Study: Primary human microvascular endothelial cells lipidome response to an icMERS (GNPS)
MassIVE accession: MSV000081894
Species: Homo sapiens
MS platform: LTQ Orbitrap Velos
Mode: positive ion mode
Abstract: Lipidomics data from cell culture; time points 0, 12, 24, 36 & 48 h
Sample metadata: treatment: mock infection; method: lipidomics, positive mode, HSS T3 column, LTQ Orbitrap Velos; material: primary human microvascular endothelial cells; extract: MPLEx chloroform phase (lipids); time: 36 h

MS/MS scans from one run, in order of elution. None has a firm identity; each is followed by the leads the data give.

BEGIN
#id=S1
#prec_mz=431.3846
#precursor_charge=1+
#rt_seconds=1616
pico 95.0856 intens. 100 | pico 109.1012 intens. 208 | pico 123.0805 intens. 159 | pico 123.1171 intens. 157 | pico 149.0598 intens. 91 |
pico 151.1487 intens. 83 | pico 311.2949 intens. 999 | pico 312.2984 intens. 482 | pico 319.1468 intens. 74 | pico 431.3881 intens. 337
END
Small ions: 151.1487 C11H19+, 123.1171 C9H15+, 109.1012 C8H13+, 95.0856 C7H11+. No formula scored well. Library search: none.

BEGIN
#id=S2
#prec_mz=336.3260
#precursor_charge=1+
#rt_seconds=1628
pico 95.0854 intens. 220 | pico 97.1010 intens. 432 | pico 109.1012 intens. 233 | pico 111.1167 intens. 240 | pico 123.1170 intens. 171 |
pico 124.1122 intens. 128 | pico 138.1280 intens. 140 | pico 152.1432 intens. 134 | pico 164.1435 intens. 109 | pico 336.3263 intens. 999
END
Small ions: 164.1435 C11H18N+, 152.1432 C10H18N+, 138.1280 C9H16N+, 124.1122 C8H14N+, 123.1170 C9H15+, 111.1167 C8H15+, 109.1012 C8H13+, 97.1010 C7H13+, 95.0854 C7H11+. No formula scored well. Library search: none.

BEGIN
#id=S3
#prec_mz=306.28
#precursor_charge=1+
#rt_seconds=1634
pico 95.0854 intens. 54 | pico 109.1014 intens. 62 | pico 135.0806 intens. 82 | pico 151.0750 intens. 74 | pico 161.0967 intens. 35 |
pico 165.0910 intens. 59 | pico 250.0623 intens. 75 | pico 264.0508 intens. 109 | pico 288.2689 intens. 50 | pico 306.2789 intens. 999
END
Small ions: 109.1014 C8H13+, 95.0854 C7H11+. No formula scored well. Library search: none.

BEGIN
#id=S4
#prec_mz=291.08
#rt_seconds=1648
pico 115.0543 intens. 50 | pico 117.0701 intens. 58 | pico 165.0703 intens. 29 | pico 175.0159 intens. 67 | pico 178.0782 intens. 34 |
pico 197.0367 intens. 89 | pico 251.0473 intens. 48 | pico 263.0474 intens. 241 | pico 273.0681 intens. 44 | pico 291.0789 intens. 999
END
Small ions: 117.0701 C9H9+, 115.0543 C9H7+. No formula scored well. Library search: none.

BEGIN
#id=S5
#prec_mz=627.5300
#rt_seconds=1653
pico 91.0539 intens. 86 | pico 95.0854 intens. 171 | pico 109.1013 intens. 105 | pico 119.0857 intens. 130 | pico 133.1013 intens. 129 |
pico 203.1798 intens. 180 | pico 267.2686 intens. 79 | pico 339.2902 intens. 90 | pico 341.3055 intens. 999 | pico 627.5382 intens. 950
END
Small ions: 133.1013 C10H13+, 119.0857 C9H11+, 109.1013 C8H13+, 95.0854 C7H11+, 91.0539 C7H7+. No formula scored well. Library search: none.

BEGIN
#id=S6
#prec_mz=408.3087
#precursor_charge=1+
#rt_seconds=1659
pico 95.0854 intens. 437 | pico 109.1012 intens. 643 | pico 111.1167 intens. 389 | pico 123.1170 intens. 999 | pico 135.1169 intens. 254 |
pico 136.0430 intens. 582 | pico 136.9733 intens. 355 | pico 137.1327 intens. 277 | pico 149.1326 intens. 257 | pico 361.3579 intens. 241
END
Small ions: 149.1326 C11H17+, 137.1327 C10H17+, 135.1169 C10H15+, 123.1170 C9H15+, 111.1167 C8H15+, 109.1012 C8H13+, 95.0854 C7H11+. No formula scored well. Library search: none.

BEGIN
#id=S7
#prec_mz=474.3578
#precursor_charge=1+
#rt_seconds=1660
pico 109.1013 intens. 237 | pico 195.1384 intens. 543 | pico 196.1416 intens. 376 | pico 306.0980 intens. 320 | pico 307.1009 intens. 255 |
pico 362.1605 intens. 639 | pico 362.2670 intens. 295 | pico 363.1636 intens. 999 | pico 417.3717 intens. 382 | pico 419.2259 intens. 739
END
Small ions: 109.1013 C8H13+. No formula scored well. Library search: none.

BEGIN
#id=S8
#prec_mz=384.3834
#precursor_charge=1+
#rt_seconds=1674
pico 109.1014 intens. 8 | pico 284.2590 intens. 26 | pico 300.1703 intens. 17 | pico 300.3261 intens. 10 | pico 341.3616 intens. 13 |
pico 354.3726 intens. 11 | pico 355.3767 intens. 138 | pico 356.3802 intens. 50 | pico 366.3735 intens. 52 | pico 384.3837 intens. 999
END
Small ions: 109.1014 C8H13+. No formula scored well. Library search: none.

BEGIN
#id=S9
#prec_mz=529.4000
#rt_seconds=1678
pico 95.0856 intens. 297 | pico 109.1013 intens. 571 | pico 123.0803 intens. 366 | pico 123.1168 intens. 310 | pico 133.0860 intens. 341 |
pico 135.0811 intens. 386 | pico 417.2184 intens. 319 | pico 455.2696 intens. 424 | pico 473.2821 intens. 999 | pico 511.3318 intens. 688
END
Small ions: 135.0811 C9H11O+, 123.1168 C9H15+, 109.1013 C8H13+, 95.0856 C7H11+. No formula scored well. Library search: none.

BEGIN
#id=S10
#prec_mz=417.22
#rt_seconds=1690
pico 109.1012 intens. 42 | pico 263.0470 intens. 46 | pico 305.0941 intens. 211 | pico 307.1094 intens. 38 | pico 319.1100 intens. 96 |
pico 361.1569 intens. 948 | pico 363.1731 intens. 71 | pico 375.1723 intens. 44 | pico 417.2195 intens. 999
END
No formula scored well. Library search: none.

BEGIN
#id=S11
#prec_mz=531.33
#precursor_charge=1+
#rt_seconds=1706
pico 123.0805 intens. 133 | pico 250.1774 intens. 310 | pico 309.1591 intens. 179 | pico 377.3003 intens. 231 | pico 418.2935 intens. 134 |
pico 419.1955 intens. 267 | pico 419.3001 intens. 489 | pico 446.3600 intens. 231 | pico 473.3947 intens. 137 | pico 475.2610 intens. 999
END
No formula scored well. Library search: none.

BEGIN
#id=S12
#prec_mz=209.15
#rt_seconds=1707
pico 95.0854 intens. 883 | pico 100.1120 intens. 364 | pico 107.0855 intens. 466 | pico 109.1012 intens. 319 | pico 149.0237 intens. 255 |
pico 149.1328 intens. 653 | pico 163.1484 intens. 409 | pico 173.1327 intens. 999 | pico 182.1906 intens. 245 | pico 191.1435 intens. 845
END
Small ions: 100.1120 C6H14N+. No formula scored well. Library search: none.

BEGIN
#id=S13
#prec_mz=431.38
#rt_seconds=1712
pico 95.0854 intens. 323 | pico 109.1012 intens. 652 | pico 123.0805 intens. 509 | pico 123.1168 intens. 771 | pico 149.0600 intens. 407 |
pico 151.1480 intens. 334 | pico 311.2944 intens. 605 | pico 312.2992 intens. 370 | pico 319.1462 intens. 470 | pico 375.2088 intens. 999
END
Small ions: 151.1480 C11H19+, 123.1168 C9H15+, 109.1012 C8H13+, 95.0854 C7H11+. No formula scored well. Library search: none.

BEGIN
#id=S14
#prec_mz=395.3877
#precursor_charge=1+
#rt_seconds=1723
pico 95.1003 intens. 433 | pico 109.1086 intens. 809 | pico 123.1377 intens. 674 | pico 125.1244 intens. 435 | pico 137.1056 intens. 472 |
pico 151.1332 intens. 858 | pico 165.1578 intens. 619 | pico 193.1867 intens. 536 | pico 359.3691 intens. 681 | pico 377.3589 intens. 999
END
No formula scored well. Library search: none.

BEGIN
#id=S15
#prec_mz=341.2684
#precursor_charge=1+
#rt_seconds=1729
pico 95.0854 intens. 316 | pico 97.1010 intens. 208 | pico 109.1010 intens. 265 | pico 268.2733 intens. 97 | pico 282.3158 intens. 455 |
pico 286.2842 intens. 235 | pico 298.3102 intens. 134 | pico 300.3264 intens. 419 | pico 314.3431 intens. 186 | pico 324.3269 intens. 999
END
Small ions: 109.1010 C8H13+, 97.1010 C7H13+, 95.0854 C7H11+. No formula scored well. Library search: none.

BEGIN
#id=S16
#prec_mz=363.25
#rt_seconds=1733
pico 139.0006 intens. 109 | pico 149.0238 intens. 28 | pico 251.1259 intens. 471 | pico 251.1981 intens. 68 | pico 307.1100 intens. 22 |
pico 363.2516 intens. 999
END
No formula scored well. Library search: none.

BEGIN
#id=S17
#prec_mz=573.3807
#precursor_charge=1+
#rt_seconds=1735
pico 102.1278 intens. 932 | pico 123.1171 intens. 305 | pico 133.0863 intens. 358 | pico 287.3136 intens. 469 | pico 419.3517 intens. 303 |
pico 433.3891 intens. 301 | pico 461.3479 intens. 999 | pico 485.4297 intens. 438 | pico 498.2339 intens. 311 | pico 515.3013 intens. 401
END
Small ions: 133.0863 C6H13O3+, 123.1171 C9H15+, 102.1278 C6H16N+. No formula scored well. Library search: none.

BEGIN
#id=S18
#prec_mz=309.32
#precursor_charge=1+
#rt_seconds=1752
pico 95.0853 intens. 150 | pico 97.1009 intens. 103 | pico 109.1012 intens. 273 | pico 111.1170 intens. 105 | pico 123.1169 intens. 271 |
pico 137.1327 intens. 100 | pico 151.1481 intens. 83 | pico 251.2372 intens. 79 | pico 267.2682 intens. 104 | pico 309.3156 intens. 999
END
Small ions: 109.1012 C8H13+, 97.1009 C7H13+, 95.0853 C7H11+. No formula scored well. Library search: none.

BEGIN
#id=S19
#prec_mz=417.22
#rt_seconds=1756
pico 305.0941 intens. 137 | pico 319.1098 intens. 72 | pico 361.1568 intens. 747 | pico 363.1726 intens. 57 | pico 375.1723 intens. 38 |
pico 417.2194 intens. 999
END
No formula scored well. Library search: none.

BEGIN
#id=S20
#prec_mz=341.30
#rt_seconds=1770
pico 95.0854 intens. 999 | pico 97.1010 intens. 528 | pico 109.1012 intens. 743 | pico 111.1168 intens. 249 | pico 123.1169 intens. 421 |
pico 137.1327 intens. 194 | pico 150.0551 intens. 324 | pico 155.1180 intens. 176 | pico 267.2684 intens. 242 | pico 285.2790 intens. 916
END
Small ions: 137.1327 C10H17+, 123.1169 C9H15+, 111.1168 C8H15+, 109.1012 C8H13+, 97.1010 C7H13+, 95.0854 C7H11+. No formula scored well. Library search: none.

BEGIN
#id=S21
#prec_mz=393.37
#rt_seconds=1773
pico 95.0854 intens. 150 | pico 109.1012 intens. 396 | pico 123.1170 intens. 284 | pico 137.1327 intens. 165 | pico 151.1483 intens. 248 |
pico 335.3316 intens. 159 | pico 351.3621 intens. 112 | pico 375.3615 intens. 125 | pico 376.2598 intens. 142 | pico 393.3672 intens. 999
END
Small ions: 151.1483 C11H19+, 137.1327 C10H17+, 123.1170 C9H15+, 109.1012 C8H13+, 95.0854 C7H11+. No formula scored well. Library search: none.

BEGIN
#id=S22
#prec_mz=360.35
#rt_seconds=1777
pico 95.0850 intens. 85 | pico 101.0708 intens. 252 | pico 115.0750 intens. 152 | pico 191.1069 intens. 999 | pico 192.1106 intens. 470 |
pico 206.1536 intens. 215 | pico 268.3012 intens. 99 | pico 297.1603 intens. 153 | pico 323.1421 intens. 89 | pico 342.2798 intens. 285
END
Small ions: 101.0708 C4H9N2O+, 95.0850 C7H11+. No formula scored well. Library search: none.

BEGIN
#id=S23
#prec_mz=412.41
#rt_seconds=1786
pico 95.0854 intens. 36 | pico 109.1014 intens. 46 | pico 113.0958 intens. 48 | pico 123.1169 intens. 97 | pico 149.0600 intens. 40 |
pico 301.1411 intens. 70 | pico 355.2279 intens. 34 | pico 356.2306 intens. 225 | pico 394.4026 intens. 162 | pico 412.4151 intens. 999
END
Small ions: 123.1169 C9H15+, 109.1014 C8H13+, 95.0854 C7H11+. No formula scored well. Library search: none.

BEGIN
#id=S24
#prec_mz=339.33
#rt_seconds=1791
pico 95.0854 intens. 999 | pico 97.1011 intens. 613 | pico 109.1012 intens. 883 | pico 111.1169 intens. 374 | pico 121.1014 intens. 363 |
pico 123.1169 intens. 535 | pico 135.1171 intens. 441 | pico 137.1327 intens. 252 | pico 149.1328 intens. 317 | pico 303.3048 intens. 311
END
Small ions: 137.1327 C10H17+, 135.1171 C10H15+, 123.1169 C9H15+, 121.1014 C9H13+, 111.1169 C8H15+, 109.1012 C8H13+, 97.1011 C7H13+, 95.0854 C7H11+. No formula scored well. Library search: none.

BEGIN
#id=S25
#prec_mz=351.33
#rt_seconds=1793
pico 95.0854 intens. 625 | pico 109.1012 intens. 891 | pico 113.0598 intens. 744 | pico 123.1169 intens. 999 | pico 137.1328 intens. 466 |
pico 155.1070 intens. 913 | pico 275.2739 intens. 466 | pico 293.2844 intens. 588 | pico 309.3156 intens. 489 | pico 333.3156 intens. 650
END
Small ions: 137.1328 C10H17+, 123.1169 C9H15+, 109.1012 C8H13+, 95.0854 C7H11+. No formula scored well. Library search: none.

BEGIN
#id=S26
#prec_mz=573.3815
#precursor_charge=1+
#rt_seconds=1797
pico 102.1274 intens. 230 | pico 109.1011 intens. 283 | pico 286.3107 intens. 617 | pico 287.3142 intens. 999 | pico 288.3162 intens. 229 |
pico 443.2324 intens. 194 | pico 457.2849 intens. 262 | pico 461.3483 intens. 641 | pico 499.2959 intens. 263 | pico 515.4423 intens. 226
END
Small ions: 109.1011 C8H13+, 102.1274 C6H16N+. No formula scored well. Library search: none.

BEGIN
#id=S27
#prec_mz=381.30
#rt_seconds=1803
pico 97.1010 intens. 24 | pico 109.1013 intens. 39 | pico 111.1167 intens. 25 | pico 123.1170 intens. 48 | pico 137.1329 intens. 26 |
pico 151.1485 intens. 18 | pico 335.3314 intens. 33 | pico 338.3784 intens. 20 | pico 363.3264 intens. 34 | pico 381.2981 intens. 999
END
Small ions: 151.1485 C11H19+, 137.1329 C10H17+, 123.1170 C9H15+, 111.1167 C8H15+, 109.1013 C8H13+, 97.1010 C7H13+. No formula scored well. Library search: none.

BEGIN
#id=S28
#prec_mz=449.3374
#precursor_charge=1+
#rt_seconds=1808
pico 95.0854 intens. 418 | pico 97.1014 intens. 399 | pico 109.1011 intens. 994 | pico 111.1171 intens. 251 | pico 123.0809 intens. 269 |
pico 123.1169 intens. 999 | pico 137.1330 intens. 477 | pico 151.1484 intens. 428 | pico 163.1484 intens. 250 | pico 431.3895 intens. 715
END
Small ions: 163.1484 C12H19+, 151.1484 C11H19+, 137.1330 C10H17+, 123.1169 C9H15+, 123.0809 C8H11O+, 111.1171 C8H15+, 109.1011 C8H13+, 97.1014 C7H13+, 95.0854 C7H11+. No formula scored well. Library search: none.

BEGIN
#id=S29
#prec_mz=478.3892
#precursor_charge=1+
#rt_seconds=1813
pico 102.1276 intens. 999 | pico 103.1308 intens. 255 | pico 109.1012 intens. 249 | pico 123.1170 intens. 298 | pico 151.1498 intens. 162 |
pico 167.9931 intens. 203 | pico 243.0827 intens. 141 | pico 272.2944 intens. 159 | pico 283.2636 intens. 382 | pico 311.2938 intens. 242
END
Small ions: 123.1170 C9H15+, 109.1012 C8H13+, 102.1276 C6H16N+. No formula scored well. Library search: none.

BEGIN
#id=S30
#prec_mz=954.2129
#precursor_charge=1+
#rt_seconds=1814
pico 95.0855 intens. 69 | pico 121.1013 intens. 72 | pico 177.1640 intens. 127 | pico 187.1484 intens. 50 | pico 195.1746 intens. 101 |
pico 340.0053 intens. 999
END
Small ions: 121.1013 C9H13+, 95.0855 C7H11+. No formula scored well. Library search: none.
